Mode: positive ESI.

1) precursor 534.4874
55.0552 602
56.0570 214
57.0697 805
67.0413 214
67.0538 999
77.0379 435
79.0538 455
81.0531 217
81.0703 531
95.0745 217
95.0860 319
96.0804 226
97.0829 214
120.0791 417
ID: Low-mass fragments fit 96.0804 C6H10N+, 95.0860 C7H11+, 81.0703 C6H9+, 79.0538 C6H7+, 77.0379 C6H5+, 67.0538 C5H7+, 57.0697 C4H9+. tR 626 s.

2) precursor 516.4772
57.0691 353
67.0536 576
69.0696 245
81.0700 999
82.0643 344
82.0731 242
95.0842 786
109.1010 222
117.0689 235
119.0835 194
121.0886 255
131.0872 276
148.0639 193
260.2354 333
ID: Ion formula probably C34H62NO2+. tR 627 s.
Fragment ions: 57.0691 C4H9+; 67.0536 C5H7+; 69.0696 C5H9+; 81.0700 C6H9+; 82.0643 C5H8N+; 109.1010 C8H13+; 117.0689 C9H9+; 121.0886 C8H11N+•

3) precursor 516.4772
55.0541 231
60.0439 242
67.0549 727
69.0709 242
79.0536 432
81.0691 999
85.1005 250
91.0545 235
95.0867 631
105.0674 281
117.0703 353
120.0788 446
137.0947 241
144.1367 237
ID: Ion formula probably C34H62NO2+. tR 627 s.
Fragment ions: 55.0541 C4H7+; 60.0439 C2H6NO+; 67.0549 C5H7+; 79.0536 C6H7+; 81.0691 C6H9+; 85.1005 C6H13+; 91.0545 C7H7+; 117.0703 C9H9+

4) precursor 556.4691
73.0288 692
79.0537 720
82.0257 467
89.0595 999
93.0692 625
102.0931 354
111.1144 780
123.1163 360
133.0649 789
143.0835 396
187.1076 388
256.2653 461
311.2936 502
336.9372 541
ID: Low-mass fragments fit 123.1163 C9H15+, 93.0692 C7H9+, 89.0595 C4H9O2+, 79.0537 C6H7+, 73.0288 C3H5O2+. Often a marker: 89.0595 (polyethylene glycol unit); isomers are possible. tR 627 s.

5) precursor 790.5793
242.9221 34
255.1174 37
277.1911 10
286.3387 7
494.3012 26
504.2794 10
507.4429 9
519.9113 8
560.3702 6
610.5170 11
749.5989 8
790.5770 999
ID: Likely formula C46H80NO7P ([M+H]+, ion C46H81NO7P+). A better scan would help confirm this. tR 627 s.
Fragment ions: 255.1174 C20H15+; 277.1911 C14H30O3P+; 494.3012 C27H45NO5P+; 560.3702 C29H55NO7P+; 790.5770 C46H81NO7P+ (precursor)

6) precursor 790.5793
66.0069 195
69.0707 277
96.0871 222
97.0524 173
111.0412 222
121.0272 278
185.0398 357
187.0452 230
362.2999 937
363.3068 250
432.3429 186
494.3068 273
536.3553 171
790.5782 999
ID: Ion formula probably C46H81NO7P+. A better scan would help confirm this. tR 628 s.

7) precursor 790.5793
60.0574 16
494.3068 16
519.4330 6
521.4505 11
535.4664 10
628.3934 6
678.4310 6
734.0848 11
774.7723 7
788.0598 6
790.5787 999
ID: Ion formula probably C46H81NO7P+. A better scan would help confirm this. tR 628 s.

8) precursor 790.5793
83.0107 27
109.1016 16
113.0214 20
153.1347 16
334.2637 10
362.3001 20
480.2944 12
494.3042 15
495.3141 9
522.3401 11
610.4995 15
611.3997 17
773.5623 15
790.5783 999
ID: Ion formula probably C46H81NO7P+. A better scan would help confirm this. tR 628 s.

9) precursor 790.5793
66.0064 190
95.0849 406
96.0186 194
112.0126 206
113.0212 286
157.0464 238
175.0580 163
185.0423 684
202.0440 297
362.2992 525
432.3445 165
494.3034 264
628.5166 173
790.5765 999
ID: Ion formula probably C46H81NO7P+. A better scan would help confirm this. tR 628 s.

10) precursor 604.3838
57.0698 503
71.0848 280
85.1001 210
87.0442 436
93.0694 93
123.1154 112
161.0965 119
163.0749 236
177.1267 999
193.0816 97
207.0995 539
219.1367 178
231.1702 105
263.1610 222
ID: Tentatively Cc1cc(CCC(=O)OCCOCCOCCOC(=O)CCc2cc(C)c(O)c(C(C)(C)C)c2)cc(C(C)(C)C)c1O (C34H50O8, [M+NH4]+). Class: Benzene and substituted derivatives. tR 629 s.
Ranked candidates for C34H50O8 [M+NH4]+: Cc1cc(CCC(=O)OCCOCCOCCOC(=O)CCc2cc(C)c(O)c(C(C)(C)C)c2)cc(C(C)(C)C)c1O (63%); Cc1cc(O)c(C(C)(C)C)cc1CCC(=O)OCCOCCOCCOC(=O)CCc1cc(C(C)(C)C)c(O)cc1C (4%); other (33%)
Fragment ions: 57.0698 C4H9+; 71.0848 C5H11+; 85.1001 C6H13+; 87.0442 C4H7O2+; 93.0694 C7H9+; 161.0965 C11H13O+; 163.0749 C10H11O2+; 177.1267 C12H17O+; 219.1367 C14H19O2+

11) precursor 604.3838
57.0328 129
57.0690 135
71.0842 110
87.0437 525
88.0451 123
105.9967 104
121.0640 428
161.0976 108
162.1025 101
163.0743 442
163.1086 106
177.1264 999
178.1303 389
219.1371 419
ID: Tentatively Cc1cc(CCC(=O)OCCOCCOCCOC(=O)CCc2cc(C)c(O)c(C(C)(C)C)c2)cc(C(C)(C)C)c1O (C34H50O8, [M+NH4]+). A better scan would help confirm this. tR 629 s.
Ranked candidates for C34H50O8 [M+NH4]+: Cc1cc(CCC(=O)OCCOCCOCCOC(=O)CCc2cc(C)c(O)c(C(C)(C)C)c2)cc(C(C)(C)C)c1O (59%); other (41%)
Fragment ions: 57.0328 C3H5O+; 57.0690 C4H9+; 87.0437 C4H7O2+; 121.0640 C8H9O+; 163.0743 C10H11O2+; 177.1264 C12H17O+; 219.1371 C14H19O2+

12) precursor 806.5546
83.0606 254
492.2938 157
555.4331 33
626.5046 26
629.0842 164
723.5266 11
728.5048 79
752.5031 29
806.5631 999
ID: Mass differences fit C6H6 to 728.5048. Low-mass fragments fit 83.0606 C4H7N2+. tR 630 s.

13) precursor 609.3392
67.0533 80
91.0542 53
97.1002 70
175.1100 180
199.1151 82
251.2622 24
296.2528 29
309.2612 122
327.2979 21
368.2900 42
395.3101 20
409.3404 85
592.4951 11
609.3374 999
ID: [M+Na]+ of C34H50O8; a weak lead is Cc1cc(CCC(=O)OCCOCCOCCOC(=O)CCc2cc(C)c(O)c(C(C)(C)C)c2)cc(C(C)(C)C)c1O or something close to it. This ion alone may not settle the call. tR 630 s.
Fragment ions: 67.0533 C5H7+; 91.0542 C7H7+; 97.1002 C7H13+; 175.1100 C10H16NaO+; 609.3374 C34H50NaO8+ (precursor)

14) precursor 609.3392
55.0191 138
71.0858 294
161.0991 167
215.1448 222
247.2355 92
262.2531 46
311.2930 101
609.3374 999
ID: Ion formula probably C34H50NaO8+. This ion alone may not settle the call. tR 631 s.

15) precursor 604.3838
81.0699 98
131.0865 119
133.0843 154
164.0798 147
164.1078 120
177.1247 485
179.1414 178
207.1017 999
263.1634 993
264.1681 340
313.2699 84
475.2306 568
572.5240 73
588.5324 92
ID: [M+NH4]+ of C34H50O8; a weak lead is Cc1cc(CCC(=O)OCCOCCOCCOC(=O)CCc2cc(C)c(O)c(C(C)(C)C)c2)cc(C(C)(C)C)c1O or something close to it. A better scan would help confirm this. tR 631 s.
Ranked candidates for C34H50O8 [M+NH4]+: Cc1cc(CCC(=O)OCCOCCOCCOC(=O)CCc2cc(C)c(O)c(C(C)(C)C)c2)cc(C(C)(C)C)c1O (31%); Cc1cc(O)c(C(C)(C)C)cc1CCC(=O)OCCOCCOCCOC(=O)CCc1cc(C(C)(C)C)c(O)cc1C (3%); other (66%)
Fragment ions: 81.0699 C6H9+; 164.1078 C10H14NO+; 207.1017 C12H15O3+; 263.1634 C16H23O3+; 475.2306 C26H35O8+

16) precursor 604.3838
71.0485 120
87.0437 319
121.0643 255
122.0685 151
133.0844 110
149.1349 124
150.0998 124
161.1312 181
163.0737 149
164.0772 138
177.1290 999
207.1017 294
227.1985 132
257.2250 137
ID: Ion formula probably C34H54NO8+. tR 631 s.

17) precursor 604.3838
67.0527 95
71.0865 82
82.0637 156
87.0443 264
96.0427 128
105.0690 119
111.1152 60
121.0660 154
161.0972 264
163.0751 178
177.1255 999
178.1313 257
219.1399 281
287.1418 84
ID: Ion formula probably C34H54NO8+. A better scan would help confirm this. tR 631 s.

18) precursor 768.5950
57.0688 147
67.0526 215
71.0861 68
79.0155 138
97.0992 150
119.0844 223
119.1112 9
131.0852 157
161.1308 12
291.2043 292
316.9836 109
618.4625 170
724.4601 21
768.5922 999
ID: Low-mass fragments fit 131.0852 C10H11+, 71.0861 C5H11+. tR 632 s.

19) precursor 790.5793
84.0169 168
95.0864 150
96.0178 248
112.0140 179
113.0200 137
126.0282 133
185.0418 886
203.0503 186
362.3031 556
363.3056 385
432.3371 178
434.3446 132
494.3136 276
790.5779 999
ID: Likely the lipid HexCer 38:3;O3 (C44H81NO9, [M+Na]+). tR 633 s.
Fragment ions: 95.0864 C7H11+; 113.0200 C3H6NaO3+; 185.0418 C6H10NaO5+; 363.3056 C27H39+; 494.3136 C27H44NO7+; 790.5779 C44H81NNaO9+ (precursor)

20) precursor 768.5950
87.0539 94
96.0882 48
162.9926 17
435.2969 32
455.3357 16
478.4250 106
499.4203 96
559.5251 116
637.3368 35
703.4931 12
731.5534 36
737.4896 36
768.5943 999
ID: A weak lead: HexCer 38:3;O3, C44H81NO9, [M+H]+. This ion alone may not settle the call. tR 633 s.
Fragment ions: 435.2969 C22H43O8+; 455.3357 C26H47O6+; 478.4250 C30H56NO3+; 559.5251 C41H67+; 768.5943 C44H82NO9+ (precursor)

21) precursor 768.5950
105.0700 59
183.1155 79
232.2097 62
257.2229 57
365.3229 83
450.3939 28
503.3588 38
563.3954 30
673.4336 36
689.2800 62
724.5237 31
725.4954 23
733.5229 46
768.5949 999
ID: Ion formula probably C44H82NO9+. This ion alone may not settle the call. tR 633 s.

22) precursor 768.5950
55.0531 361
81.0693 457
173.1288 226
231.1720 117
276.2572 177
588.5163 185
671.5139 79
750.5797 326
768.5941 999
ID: Ion formula probably C44H82NO9+. This ion alone may not settle the call. tR 633 s.

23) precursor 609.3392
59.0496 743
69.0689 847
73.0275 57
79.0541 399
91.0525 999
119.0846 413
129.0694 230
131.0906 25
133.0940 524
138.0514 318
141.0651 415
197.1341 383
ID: Tentatively Cc1cc(CCC(=O)OCCOCCOCCOC(=O)CCc2cc(C)c(O)c(C(C)(C)C)c2)cc(C(C)(C)C)c1O (C34H50O8, [M+Na]+). This ion alone may not settle the call. tR 633 s.
Fragment ions: 59.0496 C3H7O+; 69.0689 C5H9+; 73.0275 C3H5O2+; 79.0541 C6H7+; 119.0846 C9H11+; 129.0694 C10H9+

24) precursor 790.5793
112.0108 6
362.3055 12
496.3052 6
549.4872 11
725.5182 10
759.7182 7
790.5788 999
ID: Ion formula probably C46H81NO7P+. A better scan would help confirm this. tR 634 s.

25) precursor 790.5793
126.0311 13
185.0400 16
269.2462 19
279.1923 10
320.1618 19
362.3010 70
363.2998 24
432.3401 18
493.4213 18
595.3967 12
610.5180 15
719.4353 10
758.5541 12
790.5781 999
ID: Ion formula probably C46H81NO7P+. A better scan would help confirm this. tR 634 s.

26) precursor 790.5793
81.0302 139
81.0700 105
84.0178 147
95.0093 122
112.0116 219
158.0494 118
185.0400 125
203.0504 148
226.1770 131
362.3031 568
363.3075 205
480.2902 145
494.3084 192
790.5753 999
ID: Ion formula probably C46H81NO7P+. A better scan would help confirm this. tR 634 s.

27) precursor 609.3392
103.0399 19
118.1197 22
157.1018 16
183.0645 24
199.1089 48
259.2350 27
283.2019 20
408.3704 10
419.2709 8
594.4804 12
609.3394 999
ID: [M+Na]+ of C34H50O8; a weak lead is Cc1cc(CCC(=O)OCCOCCOCCOC(=O)CCc2cc(C)c(O)c(C(C)(C)C)c2)cc(C(C)(C)C)c1O or something close to it. This ion alone may not settle the call. tR 634 s.
Fragment ions: 157.1018 C12H13+; 183.0645 C9H11O4+; 199.1089 C12H16NaO+; 283.2019 C18H28NaO+; 419.2709 C32H35+; 609.3394 C34H50NaO8+ (precursor)

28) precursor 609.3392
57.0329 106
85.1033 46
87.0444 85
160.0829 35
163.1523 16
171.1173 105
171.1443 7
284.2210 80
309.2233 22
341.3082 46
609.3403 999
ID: [M+Na]+ of C34H50O8; a weak lead is Cc1cc(CCC(=O)OCCOCCOCCOC(=O)CCc2cc(C)c(O)c(C(C)(C)C)c2)cc(C(C)(C)C)c1O or something close to it. This ion alone may not settle the call. tR 634 s.
Fragment ions: 57.0329 C3H5O+; 87.0444 C4H7O2+; 171.1173 C13H15+; 609.3403 C34H50NaO8+ (precursor)

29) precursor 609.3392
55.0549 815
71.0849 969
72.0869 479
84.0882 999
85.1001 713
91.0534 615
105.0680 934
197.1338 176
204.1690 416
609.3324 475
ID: Ion formula probably C34H50NaO8+. This ion alone may not settle the call. tR 634 s.
Fragment ions: 55.0549 C4H7+; 71.0849 C5H11+; 91.0534 C7H7+; 609.3324 C34H50NaO8+ (precursor)

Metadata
Organism or sample type: Tunicata
Mass spectrometer: 6545 Q-TOF LC/MS
Preparation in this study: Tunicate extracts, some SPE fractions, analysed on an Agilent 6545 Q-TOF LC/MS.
Material: tunicate
Method: Agilent 6545 Q-TOF LC/MS
Title: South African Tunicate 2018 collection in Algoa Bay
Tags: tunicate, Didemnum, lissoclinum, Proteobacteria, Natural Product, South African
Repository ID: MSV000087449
